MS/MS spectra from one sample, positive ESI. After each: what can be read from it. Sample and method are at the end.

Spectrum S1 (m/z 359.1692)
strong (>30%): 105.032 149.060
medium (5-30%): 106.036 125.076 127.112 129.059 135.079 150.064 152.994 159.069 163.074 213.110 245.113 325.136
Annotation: Ion formula probably C17H27O8+. Another ion of the same compound would help confirm this. Elutes at 325 s.
Peaks: 105.032 C7H5O+; 127.112 C8H15O+; 135.079 C9H11O+; 149.060 C9H9O2+; 163.074 C10H11O2+; 213.110 C11H17O4+; 245.113 C15H17O3+

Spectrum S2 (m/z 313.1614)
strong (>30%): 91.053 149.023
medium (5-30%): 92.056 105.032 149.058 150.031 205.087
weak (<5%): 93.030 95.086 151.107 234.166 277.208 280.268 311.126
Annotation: Ion formula probably C14H26NaO6+. This spectrum alone may not be enough to confirm it. Elutes at 374 s.

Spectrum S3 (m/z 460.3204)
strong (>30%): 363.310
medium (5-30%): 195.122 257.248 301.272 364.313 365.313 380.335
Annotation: Ion formula probably C22H47NNaO7+. Another ion of the same compound would help confirm this. Elutes at 377 s.
Peaks: 195.122 C8H19O5+; 257.248 C16H33O2+; 301.272 C18H37O3+; 363.310 C20H43O5+ (loss of C2H4NNaO2)

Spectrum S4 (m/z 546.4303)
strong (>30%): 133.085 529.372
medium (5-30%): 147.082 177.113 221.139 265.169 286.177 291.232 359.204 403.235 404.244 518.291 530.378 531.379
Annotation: Ion formula probably C30H60NO7+. A better scan would help confirm this. Elutes at 387 s.

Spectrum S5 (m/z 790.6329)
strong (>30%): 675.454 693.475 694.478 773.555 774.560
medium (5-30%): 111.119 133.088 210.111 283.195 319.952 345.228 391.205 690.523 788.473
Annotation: Ion formula probably C44H89NO8P+. Elutes at 401 s.

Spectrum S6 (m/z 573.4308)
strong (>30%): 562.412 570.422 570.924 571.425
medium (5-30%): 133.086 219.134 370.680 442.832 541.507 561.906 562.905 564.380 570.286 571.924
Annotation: Ion formula probably C30H62NaO8+. Another ion of the same compound would help confirm this. Some main peaks are unassigned, so the spectrum may be mixed. Elutes at 468 s.

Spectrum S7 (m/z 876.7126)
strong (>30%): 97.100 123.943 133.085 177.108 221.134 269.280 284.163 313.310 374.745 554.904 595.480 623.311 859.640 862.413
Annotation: Ion formula probably C56H94NO6+. A better scan would help confirm this. Elutes at 469 s.

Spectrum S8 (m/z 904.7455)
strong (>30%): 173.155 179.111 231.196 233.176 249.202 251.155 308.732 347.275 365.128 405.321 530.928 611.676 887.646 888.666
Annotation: Ion formula probably C58H98NO6+. A better scan would help confirm this. Elutes at 469 s.

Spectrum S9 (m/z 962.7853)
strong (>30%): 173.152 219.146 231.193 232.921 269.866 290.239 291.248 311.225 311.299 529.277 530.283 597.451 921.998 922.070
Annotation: Ion formula probably C54H108NO12+. Another ion of the same compound would help confirm this. Elutes at 481 s.

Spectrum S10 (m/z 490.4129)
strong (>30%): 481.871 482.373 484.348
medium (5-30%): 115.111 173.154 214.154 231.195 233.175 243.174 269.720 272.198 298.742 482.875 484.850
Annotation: Ion formula probably C27H56NO6+. A better scan would help confirm this. Some main peaks are unassigned, so the spectrum may be mixed. Elutes at 484 s.

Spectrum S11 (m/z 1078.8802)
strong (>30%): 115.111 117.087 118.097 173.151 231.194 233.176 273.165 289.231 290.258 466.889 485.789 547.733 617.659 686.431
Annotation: Ion formula probably C71H116NO6+. Elutes at 507 s.
Peaks: 115.111 C7H15O+; 173.151 C10H21O2+; 231.194 C13H27O3+; 273.165 C21H21+; 617.659 C43H85O+; 686.431 C43H60NO6+

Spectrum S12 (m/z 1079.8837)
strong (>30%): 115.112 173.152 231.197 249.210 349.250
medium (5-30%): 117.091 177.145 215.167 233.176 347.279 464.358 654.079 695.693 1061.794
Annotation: Ion formula probably C71H116NO6+. What was isolated is the M+1 isotope of that ion. Elutes at 512 s.

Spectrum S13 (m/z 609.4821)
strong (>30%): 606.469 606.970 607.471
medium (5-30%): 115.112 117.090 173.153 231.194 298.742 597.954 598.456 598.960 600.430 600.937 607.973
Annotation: Ion formula probably C35H65N2O6+. Another ion of the same compound would help confirm this. Elutes at 529 s.

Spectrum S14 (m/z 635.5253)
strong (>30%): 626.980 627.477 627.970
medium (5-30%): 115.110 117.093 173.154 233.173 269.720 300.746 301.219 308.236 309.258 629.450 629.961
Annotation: Ion formula probably C39H71O6+. A better scan would help confirm this. Elutes at 539 s.

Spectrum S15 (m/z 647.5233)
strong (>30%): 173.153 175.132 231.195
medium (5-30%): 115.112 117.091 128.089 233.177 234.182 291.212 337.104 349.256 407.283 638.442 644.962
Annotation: Ion formula probably C35H71N2O8+. Another ion of the same compound would help confirm this. Elutes at 556 s.
Peaks: 115.112 C7H15O+; 117.091 C6H13O2+; 173.153 C10H21O2+; 175.132 C9H19O3+; 231.195 C13H27O3+; 234.182 C15H24NO+; 349.256 C18H37O6+

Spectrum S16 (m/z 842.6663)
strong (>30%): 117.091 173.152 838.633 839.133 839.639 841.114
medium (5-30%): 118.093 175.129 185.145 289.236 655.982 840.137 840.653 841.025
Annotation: Ion formula probably C48H92NO10+. A better scan would help confirm this. Some main peaks are unassigned, so the spectrum may be mixed. Elutes at 578 s.

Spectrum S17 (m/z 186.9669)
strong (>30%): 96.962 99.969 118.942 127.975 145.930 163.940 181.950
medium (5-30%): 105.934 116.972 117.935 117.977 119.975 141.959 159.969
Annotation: Likely inorganic or metal-containing ion. Elutes at 598 s.

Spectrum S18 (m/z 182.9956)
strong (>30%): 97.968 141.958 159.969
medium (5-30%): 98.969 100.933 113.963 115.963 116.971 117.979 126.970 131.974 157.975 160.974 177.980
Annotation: Likely inorganic or metal-containing ion. Elutes at 598 s.

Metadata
Species: Homo sapiens
Acquired on: maXis
Study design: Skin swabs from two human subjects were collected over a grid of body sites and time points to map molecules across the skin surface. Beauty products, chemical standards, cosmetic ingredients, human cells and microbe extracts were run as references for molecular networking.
This injection: material: skin swab
Project: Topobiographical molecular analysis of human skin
